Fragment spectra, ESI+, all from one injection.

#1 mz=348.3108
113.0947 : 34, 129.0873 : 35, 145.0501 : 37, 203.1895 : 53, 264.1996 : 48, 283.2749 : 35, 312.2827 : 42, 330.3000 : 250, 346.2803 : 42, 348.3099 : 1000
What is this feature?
Best ion formula, uncertain: C19H42NO4+. Retention 5.2 min.

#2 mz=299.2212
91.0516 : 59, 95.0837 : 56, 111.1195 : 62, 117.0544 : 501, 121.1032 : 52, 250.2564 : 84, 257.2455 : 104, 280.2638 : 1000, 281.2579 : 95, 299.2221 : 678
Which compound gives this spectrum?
Best ion formula, uncertain: C17H31O4+. A better scan would help confirm this. Retention 5.3 min.

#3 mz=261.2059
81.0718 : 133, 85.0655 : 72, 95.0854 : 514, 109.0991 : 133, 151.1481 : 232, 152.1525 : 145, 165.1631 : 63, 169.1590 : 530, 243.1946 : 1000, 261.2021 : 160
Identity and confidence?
Best ion formula, uncertain: C14H29O4+. This ion alone may not settle the call. Retention 5.3 min.
Peaks: 243.1946 = C14H27O3+; 169.1590 = C11H21O+; 165.1631 = C12H21+; 151.1481 = C11H19+; 95.0854 = C7H11+; 85.0655 = C5H9O+

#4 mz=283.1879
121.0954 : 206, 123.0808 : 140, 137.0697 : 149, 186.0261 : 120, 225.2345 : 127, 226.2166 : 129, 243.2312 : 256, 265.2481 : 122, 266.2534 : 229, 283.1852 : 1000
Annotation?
Composition C14H28NaO4+; not identified further. This ion alone may not settle the call. Retention 5.3 min.

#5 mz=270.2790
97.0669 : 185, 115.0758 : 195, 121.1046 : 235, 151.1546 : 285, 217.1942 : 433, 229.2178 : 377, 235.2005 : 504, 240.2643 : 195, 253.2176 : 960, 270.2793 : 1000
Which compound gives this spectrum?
Best ion formula, uncertain: C17H36NO+. A better scan would help confirm this. Much of the strong signal is not assigned to this ion. Retention 5.4 min.

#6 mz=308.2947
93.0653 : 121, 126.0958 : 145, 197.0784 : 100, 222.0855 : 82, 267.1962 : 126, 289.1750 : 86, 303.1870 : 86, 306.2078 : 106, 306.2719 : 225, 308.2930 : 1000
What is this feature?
Best ion formula, uncertain: C20H38NO+. A better scan would help confirm this. Retention 5.5 min.

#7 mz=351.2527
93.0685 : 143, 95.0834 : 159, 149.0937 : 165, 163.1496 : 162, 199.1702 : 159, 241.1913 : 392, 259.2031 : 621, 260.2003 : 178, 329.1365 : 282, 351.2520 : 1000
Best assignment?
Best ion formula, uncertain: C21H35O4+. Retention 5.6 min.

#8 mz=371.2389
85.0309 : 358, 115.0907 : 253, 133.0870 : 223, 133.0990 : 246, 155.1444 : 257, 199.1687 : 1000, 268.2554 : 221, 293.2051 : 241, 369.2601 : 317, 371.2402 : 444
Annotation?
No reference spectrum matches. No formula scored well. Retention 5.7 min.

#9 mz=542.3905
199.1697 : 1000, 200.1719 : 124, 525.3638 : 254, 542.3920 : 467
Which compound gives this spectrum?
Tentatively CCCCCCCCCC(=O)OCCOCCOCCOCCOCCOCCOCCOCCO (C26H52O10, [M+NH4]+). Class: Fatty Acyls. Retention 5.7 min.
Chance of each structure for C26H52O10 [M+NH4]+: CCCCCCCCCC(=O)OCCOCCOCCOCCOCCOCCOCCOCCO, p=0.70; none of these, p=0.30
Peaks: 542.3920 = precursor; 525.3638 = C26H53O10+; 199.1697 = C12H23O2+

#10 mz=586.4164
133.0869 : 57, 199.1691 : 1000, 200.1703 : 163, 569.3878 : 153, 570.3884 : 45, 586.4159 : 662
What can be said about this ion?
Tentatively CCCCCCCCCC(=O)OCCOCCOCCOCCOCCOCCOCCOCCOCCO (C28H56O11, [M+NH4]+). Class: Fatty Acyls. Retention 5.7 min.
Chance of each structure for C28H56O11 [M+NH4]+: CCCCCCCCCC(=O)OCCOCCOCCOCCOCCOCCOCCOCCOCCO, p=0.70; none of these, p=0.30
Peaks: 586.4159 = precursor; 569.3878 = C28H57O11+; 199.1691 = C12H23O2+; 133.0869 = C6H13O3+

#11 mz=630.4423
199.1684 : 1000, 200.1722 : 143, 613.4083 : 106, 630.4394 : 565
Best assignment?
Likely CCCCCCCCCC(=O)OCCOCCOCCOCCOCCOCCOCCOCCOCCOCCO (C30H60O12, [M+NH4]+). Retention 5.7 min.
Chance of each structure for C30H60O12 [M+NH4]+: CCCCCCCCCC(=O)OCCOCCOCCOCCOCCOCCOCCOCCOCCOCCO, p=0.73; none of these, p=0.27
Peaks: 630.4394 = precursor; 199.1684 = C12H23O2+

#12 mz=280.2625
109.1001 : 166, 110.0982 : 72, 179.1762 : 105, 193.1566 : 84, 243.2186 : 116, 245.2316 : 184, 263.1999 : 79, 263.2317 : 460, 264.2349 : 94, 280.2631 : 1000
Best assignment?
Best ion formula, uncertain: C18H34NO+. Retention 5.7 min.

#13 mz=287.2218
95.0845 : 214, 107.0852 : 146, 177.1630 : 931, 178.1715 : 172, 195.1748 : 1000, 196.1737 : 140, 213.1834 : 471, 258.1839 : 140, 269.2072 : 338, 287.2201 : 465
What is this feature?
Tentatively the lipid MG 13:1 (C16H30O4, [M+H]+). Retention 5.7 min.
Peaks: 287.2201 = precursor; 213.1834 = C13H25O2+; 195.1748 = C13H23O+; 177.1630 = C13H21+; 107.0852 = C8H11+; 95.0845 = C7H11+

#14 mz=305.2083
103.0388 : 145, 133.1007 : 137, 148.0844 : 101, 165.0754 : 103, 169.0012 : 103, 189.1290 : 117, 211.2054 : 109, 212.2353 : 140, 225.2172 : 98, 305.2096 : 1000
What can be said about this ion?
Best ion formula, uncertain: C17H30NaO3+. This ion alone may not settle the call. Retention 5.9 min.

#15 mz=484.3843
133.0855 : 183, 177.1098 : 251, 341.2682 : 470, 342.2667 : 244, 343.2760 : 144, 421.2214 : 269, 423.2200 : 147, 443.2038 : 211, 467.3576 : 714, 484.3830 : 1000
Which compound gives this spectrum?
Best ion formula, uncertain: C24H54NO8+. This ion alone may not settle the call. Retention 6.0 min.

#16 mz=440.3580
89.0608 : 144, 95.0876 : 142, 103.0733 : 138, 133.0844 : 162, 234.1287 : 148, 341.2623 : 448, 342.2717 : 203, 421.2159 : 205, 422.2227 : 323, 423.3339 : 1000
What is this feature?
Best ion formula, uncertain: C22H50NO7+. This ion alone may not settle the call. Much of the strong signal is not assigned to this ion. Retention 6.0 min.

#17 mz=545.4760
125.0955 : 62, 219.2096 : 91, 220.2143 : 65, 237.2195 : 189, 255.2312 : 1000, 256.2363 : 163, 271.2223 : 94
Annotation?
Best ion formula, uncertain: C32H65O6+. A better scan would help confirm this. Retention 6.0 min.
Peaks: 255.2312 = C16H31O2+; 237.2195 = C16H29O+; 219.2096 = C16H27+; 125.0955 = C8H13O+

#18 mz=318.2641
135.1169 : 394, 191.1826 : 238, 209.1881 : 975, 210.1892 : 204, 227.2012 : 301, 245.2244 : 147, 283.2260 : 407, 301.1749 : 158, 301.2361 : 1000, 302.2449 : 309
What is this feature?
Likely formula C17H32O4 ([M+NH4]+, ion C17H36NO4+). Retention 6.1 min.
Peaks: 301.2361 = C17H33O4+; 283.2260 = C17H31O3+; 227.2012 = C14H27O2+; 209.1881 = C14H25O+; 135.1169 = C10H15+

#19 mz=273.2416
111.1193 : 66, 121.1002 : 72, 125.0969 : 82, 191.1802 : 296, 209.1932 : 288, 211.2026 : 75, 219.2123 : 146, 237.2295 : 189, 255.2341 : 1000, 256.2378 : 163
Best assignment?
Likely formula C16H32O3 ([M+H]+, ion C16H33O3+). Retention 6.7 min.

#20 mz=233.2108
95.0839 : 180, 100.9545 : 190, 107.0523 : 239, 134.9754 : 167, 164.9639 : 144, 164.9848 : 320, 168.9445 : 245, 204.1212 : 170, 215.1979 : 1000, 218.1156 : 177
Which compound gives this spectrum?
Best ion formula, uncertain: C13H29O3+. Much of the strong signal is not assigned to this ion. Retention 6.7 min.

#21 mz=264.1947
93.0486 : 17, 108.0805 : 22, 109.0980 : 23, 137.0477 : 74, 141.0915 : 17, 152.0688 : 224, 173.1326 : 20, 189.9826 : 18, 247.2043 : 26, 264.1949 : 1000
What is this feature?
Composition C16H26NO2+; not identified further. A better scan would help confirm this. Retention 6.7 min.

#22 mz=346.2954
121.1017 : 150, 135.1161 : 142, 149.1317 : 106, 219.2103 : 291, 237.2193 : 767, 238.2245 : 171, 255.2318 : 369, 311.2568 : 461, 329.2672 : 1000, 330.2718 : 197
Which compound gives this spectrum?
Likely formula C19H36O4 ([M+NH4]+, ion C19H40NO4+). Class: Glycerolipids. Retention 6.8 min.
Peaks: 329.2672 = C19H37O4+; 311.2568 = C19H35O3+; 255.2318 = C16H31O2+; 237.2193 = C16H29O+; 219.2103 = C16H27+; 149.1317 = C11H17+; 135.1161 = C10H15+; 121.1017 = C9H13+

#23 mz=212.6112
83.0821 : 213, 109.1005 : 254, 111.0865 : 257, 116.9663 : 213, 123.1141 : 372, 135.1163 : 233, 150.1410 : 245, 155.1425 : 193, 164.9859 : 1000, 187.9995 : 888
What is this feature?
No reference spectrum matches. No formula scored well. Retention 6.8 min.

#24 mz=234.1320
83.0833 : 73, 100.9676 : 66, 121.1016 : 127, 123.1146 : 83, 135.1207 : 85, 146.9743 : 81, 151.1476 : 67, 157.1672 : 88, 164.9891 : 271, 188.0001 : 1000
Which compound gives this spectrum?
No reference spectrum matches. No formula scored well. Small ions: 121.1016 C9H13+. Retention 7.1 min.

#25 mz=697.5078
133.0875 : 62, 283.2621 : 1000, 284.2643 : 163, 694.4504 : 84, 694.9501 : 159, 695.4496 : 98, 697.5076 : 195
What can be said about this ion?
Best ion formula, uncertain: C36H73O12+. This ion alone may not settle the call. Retention 7.6 min.
Peaks: 697.5076 = precursor; 283.2621 = C18H35O2+

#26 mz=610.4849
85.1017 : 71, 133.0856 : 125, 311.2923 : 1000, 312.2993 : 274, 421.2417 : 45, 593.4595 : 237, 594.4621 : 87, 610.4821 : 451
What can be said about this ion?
Tentatively CCCCCCCCCCCCCCCCCC(=O)OCCOCCOCCOCCOCCOCCOCCO or a related isomer (C32H64O9, [M+NH4]+). Class: Fatty Acyls. Retention 8.2 min.
Chance of each structure for C32H64O9 [M+NH4]+: CCCCCCCCCCCCCCCCCC(=O)OCCOCCOCCOCCOCCOCCOCCO, p=0.54; none of these, p=0.46
Peaks: 610.4821 = precursor; 593.4595 = C32H65O9+; 311.2923 = C20H39O2+; 85.1017 = C6H13+

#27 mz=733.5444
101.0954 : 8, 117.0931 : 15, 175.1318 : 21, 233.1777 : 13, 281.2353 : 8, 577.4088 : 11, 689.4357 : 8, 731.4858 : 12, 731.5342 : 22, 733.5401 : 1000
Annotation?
Best ion formula, uncertain: C38H78NaO11+. This ion alone may not settle the call. Retention 8.5 min.

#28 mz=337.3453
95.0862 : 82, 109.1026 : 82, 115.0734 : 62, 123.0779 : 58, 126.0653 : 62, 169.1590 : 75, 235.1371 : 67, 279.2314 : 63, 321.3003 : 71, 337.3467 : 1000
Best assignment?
Best ion formula, uncertain: C23H45O+. This ion alone may not settle the call. Retention 8.7 min.

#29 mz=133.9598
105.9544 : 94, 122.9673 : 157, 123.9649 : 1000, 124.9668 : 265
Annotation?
Reads as inorganic or metal-containing ion. A better scan would help confirm this. Retention 9.0 min.

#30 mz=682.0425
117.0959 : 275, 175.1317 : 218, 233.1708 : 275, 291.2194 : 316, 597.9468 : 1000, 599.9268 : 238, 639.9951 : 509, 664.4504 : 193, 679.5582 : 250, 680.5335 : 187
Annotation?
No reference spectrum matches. No formula scored well. Mass differences fit C3H6 to 639.9951. Retention 9.2 min.

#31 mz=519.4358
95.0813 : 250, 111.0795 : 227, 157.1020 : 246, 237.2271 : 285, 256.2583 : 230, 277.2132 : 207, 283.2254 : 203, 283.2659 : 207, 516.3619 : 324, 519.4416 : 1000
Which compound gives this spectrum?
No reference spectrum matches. No formula scored well. Small ions: 157.1020 C12H13+. Retention 9.6 min.

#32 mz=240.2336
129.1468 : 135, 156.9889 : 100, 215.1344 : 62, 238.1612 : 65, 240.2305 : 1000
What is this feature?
Best ion formula, uncertain: C15H30NO+. A better scan would help confirm this. Retention 9.9 min.

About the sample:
Organism: Homo sapiens
Instrument: maXis
Preparation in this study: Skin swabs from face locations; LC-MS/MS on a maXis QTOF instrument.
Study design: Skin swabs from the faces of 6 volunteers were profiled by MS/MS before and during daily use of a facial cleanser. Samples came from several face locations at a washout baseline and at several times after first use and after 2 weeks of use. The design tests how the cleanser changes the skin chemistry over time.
Run details: treatment: Colgate facial cleanser; time: day 14, 88 hours after use; material: facial skin swab
Data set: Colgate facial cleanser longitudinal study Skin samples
